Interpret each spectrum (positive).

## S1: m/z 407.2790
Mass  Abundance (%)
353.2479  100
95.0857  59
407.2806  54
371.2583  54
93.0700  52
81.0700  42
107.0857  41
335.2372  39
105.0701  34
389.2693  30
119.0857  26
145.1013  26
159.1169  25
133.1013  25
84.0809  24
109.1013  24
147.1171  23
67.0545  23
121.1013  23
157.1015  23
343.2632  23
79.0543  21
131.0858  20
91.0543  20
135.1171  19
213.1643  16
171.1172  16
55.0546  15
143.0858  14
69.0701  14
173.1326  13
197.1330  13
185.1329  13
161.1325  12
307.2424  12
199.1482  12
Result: Neutral losses: H2O to 389.2693, 2 H2O to 371.2583, 3 H2O to 353.2479, CH2O2 + H2O to 343.2632. Small ions: 173.1326 C13H17+, 171.1172 C13H15+, 161.1325 C12H17+, 159.1169 C12H15+, 157.1015 C12H13+, 147.1171 C11H15+, 145.1013 C11H13+, 143.0858 C11H11+, 135.1171 C10H15+, 133.1013 C10H13+, 131.0858 C10H11+, 121.1013 C9H13+, 119.0857 C9H11+, 109.1013 C8H13+, 107.0857 C8H11+, 105.0701 C8H9+, 95.0857 C7H11+, 93.0700 C7H9+, 91.0543 C7H7+, 84.0809 C5H10N+, 81.0700 C6H9+, 79.0543 C6H7+, 69.0701 C5H9+, 67.0545 C5H7+, 55.0546 C4H7+. Retention 2.8 min.

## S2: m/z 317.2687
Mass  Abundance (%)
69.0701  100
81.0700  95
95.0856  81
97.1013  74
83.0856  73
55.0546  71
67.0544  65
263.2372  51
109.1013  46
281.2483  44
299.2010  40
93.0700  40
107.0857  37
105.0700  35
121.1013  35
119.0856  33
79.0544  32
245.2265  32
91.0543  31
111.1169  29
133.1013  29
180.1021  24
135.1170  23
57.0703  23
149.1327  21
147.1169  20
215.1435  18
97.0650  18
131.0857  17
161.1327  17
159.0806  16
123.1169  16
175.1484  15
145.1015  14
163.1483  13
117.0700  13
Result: Likely 9,10-Dihydroxystearic acid, CCCCCCCCC(O)C(O)CCCCCCCC(=O)O or a close isomer (C18H36O4, [M+H]+). Class: Fatty Acyls. Retention 2.8 min.
Peaks:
- m/z 281.2483 C18H33O2+ (2 H2O lost)
- m/z 263.2372 C18H31O+ (3 H2O lost)
- m/z 245.2265 C18H29+ (H8O4 lost)
- m/z 163.1483 C12H19+ (C6H18O4 lost)
- m/z 161.1327 C12H17+ (C6H20O4 lost)
- m/z 149.1327 C11H17+ (C7H20O4 lost)
- m/z 147.1169 C11H15+ (C7H22O4 lost)
- m/z 145.1015 C11H13+ (C7H24O4 lost)
- m/z 135.1170 C10H15+ (C8H22O4 lost)
- m/z 133.1013 C10H13+ (C8H24O4 lost)
- m/z 131.0857 C10H11+ (C8H26O4 lost)
- m/z 123.1169 C9H15+ (C9H22O4 lost)
- m/z 121.1013 C9H13+ (C9H24O4 lost)
- m/z 119.0856 C9H11+ (C9H26O4 lost)
- m/z 117.0700 C9H9+
- m/z 111.1169 C8H15+
- m/z 109.1013 C8H13+
- m/z 107.0857 C8H11+
- m/z 105.0700 C8H9+
- m/z 97.1013 C7H13+
- m/z 97.0650 C6H9O+
- m/z 95.0856 C7H11+
- m/z 93.0700 C7H9+
- m/z 91.0543 C7H7+
- m/z 83.0856 C6H11+
- m/z 81.0700 C6H9+
- m/z 79.0544 C6H7+
- m/z 69.0701 C5H9+
- m/z 67.0544 C5H7+
- m/z 57.0703 C4H9+
- m/z 55.0546 C4H7+

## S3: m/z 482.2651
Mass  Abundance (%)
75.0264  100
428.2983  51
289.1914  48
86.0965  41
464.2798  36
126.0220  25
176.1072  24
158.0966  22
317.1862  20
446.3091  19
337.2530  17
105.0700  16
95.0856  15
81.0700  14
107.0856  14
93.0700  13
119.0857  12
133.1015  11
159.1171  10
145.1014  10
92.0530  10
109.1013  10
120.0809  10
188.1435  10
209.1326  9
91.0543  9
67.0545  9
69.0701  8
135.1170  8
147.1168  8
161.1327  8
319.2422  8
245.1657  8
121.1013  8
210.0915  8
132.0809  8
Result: Tentative composition C23H42NNaO6P+. This ion alone may not settle the call. Retention 2.7 min.
Peaks:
- m/z 317.1862 C14H31NaO4P+ (C9H11NO2 lost)
- m/z 289.1914 C13H31NaO3P+ (C10H11NO3 lost)
- m/z 210.0915 C14H12NO+
- m/z 209.1326 C16H17+
- m/z 188.1435 C13H18N+
- m/z 176.1072 C11H14NO+
- m/z 161.1327 C12H17+
- m/z 159.1171 C12H15+
- m/z 158.0966 C11H12N+
- m/z 147.1168 C11H15+
- m/z 145.1014 C11H13+
- m/z 135.1170 C10H15+
- m/z 133.1015 C10H13+
- m/z 132.0809 C9H10N+
- m/z 121.1013 C9H13+
- m/z 120.0809 C8H10N+
- m/z 119.0857 C9H11+
- m/z 109.1013 C8H13+
- m/z 107.0856 C8H11+
- m/z 105.0700 C8H9+
- m/z 95.0856 C7H11+
- m/z 93.0700 C7H9+
- m/z 91.0543 C7H7+
- m/z 86.0965 C5H12N+
- m/z 81.0700 C6H9+
- m/z 69.0701 C5H9+
- m/z 67.0545 C5H7+

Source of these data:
Species: Mus musculus
Acquired on: Q Exactive
Preparation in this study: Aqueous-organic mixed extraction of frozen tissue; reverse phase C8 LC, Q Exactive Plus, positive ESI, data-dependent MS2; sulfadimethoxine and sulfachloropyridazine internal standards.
Health: Chagas disease
Method: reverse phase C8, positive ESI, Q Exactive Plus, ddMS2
Time: 12 days post infection
Treatment: Trypanosoma cruzi infection
Material: cecum tissue
Dataset: Mice GIMap Large-Intestine Positive
Accession: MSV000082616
